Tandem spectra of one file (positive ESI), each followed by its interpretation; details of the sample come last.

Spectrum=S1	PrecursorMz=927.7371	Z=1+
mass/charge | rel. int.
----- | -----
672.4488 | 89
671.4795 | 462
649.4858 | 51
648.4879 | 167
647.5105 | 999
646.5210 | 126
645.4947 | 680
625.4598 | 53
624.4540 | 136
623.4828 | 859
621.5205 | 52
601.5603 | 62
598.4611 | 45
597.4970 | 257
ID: The ion is C59H100NaO6+. This scan alone may not settle the call. Retention time: 27.1 min.

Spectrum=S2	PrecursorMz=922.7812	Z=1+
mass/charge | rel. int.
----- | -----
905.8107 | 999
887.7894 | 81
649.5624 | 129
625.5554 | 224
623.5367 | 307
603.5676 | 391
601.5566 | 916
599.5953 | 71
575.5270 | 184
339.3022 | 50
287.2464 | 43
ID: Best ion formula, uncertain: C59H104NO6+. (p = 0.77). Retention time: 27.2 min.
Annotated peaks: 575.5270 C37H69NO3+• | 599.5953 C38H79O4+ | 601.5566 C43H71N+• | 603.5676 C40H75O3+ | 623.5367 C42H71O3+ | 625.5554 C42H73O3+ | 649.5624 C40H75NO5+•

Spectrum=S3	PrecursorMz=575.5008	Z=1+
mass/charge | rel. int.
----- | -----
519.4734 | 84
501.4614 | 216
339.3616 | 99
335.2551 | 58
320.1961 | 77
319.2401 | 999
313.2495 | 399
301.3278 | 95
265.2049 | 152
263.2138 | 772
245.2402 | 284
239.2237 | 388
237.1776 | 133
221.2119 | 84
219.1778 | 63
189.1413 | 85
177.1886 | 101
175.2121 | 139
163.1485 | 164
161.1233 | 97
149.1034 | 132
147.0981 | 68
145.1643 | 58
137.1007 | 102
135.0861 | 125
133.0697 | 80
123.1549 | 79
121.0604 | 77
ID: The ion is C37H67O4+. This scan alone may not settle the call. Some main peaks are unassigned, so the spectrum may be mixed. Retention time: 27.2 min.

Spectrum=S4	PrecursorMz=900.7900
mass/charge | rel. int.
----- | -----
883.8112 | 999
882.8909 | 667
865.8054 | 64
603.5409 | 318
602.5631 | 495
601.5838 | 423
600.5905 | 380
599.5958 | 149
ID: Best ion formula, uncertain: C57H104NO6+. The selected precursor is its M+2 isotope peak. Retention time: 27.2 min.

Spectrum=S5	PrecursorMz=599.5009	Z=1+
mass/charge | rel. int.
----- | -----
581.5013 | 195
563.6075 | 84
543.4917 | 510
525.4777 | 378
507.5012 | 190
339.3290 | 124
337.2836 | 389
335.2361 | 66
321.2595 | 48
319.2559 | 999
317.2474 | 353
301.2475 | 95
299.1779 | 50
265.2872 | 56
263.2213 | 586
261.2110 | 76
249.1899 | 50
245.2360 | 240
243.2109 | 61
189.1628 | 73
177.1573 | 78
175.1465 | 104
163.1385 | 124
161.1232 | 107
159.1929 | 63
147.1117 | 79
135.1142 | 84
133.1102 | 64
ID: Best ion formula, uncertain: C39H67O4+. Some main peaks are unassigned, so the spectrum may be mixed. Retention time: 27.2 min.

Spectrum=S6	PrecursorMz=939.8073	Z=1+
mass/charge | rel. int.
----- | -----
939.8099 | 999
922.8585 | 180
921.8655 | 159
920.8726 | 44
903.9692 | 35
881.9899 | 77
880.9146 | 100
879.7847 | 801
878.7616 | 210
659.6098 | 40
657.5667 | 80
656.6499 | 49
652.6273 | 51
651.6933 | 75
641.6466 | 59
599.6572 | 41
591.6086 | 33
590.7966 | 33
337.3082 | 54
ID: Best ion formula, uncertain: C59H107N2O6+. Another ion of the same compound would help confirm this. Retention time: 27.3 min.

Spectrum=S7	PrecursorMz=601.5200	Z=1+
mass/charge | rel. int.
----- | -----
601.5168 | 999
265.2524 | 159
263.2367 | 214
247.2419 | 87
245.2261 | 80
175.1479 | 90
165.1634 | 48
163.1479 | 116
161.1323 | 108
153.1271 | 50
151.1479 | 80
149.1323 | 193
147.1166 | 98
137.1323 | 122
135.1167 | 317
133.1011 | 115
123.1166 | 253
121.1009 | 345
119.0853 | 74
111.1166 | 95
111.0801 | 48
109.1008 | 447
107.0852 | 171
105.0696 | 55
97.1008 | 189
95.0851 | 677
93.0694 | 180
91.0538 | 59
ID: C39H69O4+; most likely C39H70O5 as [M+H-H2O]+. No structure assigned. (p = 0.85). Retention time: 27.3 min.
Annotated peaks: 91.0538 C7H7+ | 93.0694 C7H9+ | 95.0851 C7H11+ | 97.1008 C7H13+ | 105.0696 C8H9+ | 107.0852 C8H11+ | 109.1008 C8H13+ | 111.0801 C7H11O+ | 111.1166 C8H15+ | 119.0853 C9H11+ | 121.1009 C9H13+ | 123.1166 C9H15+ | 133.1011 C10H13+ | 135.1167 C10H15+ | 137.1323 C10H17+ | 147.1166 C11H15+ | 149.1323 C11H17+ | 151.1479 C11H19+ | 153.1271 C10H17O+ | 161.1323 C12H17+ | 163.1479 C12H19+ | 165.1634 C12H21+ | 175.1479 C13H19+ | 245.2261 C18H29+ | 247.2419 C18H31+ | 263.2367 C18H31O+ | 265.2524 C18H33O+ | 601.5168 C39H69O4+ (precursor)

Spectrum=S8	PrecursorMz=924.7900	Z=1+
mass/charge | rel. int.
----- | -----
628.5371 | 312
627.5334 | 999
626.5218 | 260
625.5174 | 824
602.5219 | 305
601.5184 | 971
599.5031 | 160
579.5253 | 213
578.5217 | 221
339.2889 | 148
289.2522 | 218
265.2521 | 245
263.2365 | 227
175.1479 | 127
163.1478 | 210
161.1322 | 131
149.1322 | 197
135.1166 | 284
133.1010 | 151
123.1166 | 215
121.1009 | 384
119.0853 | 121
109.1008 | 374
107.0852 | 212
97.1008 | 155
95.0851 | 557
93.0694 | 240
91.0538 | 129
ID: Best ion formula, uncertain: C59H104NO6+. Retention time: 27.3 min.

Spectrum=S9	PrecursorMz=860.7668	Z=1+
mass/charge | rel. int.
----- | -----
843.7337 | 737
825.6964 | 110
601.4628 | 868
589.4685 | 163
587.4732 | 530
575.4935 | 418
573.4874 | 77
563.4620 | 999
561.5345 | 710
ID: The ion is C54H102NO6+. Retention time: 27.4 min.

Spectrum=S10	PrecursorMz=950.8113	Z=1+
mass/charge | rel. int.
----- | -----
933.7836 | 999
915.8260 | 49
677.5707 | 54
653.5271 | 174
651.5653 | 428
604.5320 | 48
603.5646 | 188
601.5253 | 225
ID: The ion is C61H108NO6+. This scan alone may not settle the call. Retention time: 27.5 min.

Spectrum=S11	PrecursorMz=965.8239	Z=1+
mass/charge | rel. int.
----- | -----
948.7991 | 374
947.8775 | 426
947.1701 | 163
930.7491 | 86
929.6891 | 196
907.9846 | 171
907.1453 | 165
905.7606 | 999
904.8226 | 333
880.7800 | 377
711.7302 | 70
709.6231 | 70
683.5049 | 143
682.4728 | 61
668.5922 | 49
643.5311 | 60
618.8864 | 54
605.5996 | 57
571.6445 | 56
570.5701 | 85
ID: Best ion formula, uncertain: C61H109N2O6+. Another ion of the same compound would help confirm this. Retention time: 27.5 min.

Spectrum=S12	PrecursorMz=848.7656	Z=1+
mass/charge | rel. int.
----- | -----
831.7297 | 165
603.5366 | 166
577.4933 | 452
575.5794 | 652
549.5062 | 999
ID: Best ion formula, uncertain: C53H102NO6+. Retention time: 27.6 min.

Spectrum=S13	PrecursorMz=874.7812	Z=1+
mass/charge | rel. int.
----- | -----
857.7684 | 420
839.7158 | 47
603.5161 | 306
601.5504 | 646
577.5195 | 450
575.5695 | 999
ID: Best ion formula, uncertain: C55H104NO6+. This scan alone may not settle the call. Some main peaks are unassigned, so the spectrum may be mixed. Retention time: 27.6 min.

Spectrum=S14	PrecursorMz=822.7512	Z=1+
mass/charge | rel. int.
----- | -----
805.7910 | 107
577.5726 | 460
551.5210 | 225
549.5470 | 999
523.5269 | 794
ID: Best ion formula, uncertain: C51H100NO6+. Retention time: 27.6 min.

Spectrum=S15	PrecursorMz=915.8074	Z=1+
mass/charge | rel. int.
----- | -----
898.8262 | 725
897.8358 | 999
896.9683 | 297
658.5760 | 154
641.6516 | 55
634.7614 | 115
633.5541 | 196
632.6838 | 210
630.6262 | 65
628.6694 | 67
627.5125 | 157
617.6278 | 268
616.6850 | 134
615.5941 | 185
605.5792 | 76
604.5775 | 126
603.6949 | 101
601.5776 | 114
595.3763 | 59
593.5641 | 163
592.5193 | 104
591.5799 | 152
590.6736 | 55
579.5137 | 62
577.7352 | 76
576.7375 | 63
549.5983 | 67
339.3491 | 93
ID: Best ion formula, uncertain: C57H107N2O6+. Another ion of the same compound would help confirm this. Retention time: 27.6 min.

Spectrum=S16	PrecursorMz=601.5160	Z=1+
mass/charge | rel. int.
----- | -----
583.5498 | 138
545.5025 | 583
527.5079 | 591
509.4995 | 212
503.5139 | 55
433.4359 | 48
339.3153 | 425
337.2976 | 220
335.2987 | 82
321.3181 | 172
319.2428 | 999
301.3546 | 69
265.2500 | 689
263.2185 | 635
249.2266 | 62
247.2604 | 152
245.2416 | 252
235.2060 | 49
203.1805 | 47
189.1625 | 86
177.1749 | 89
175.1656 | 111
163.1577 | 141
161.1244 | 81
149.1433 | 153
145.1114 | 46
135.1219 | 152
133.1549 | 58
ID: Best ion formula, uncertain: C39H69O4+. This scan alone may not settle the call. Retention time: 27.7 min.

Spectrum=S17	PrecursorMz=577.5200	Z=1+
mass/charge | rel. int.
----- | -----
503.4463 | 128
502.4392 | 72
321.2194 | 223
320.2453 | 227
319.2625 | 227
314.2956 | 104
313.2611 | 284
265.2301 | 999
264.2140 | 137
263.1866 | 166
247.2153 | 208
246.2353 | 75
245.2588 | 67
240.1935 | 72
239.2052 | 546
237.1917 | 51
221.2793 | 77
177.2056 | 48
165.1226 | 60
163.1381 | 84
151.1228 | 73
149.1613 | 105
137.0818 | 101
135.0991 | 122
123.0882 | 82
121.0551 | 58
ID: By mass alone: 165.1226 C6H17N2O3+, 151.1228 C9H15N2+, 137.0818 C6H9N4+. Retention time: 27.7 min.

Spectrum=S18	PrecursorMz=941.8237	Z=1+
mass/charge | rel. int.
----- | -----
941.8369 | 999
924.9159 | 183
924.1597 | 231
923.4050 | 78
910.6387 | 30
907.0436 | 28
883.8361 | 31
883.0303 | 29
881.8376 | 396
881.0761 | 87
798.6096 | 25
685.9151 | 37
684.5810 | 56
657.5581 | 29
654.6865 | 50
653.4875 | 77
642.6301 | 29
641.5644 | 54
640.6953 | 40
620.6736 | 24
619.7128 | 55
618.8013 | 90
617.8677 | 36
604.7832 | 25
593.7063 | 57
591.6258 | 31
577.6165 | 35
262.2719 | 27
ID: Best ion formula, uncertain: C59H109N2O6+. Another ion of the same compound would help confirm this. Retention time: 27.7 min.

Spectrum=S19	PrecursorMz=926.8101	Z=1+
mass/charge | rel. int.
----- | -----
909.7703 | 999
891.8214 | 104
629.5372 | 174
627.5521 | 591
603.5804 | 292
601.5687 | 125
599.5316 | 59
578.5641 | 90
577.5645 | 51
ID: Best ion formula, uncertain: C59H108NO6+. This scan alone may not settle the call. Retention time: 27.7 min.

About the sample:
Sample origin: Homo sapiens
Instrument: LTQ Velos ETD
Sample metadata: clinical group: undiagnosed disease network participant (proband or relative); method: LC-MS/MS lipidomics, positive mode; material: blood plasma
Project: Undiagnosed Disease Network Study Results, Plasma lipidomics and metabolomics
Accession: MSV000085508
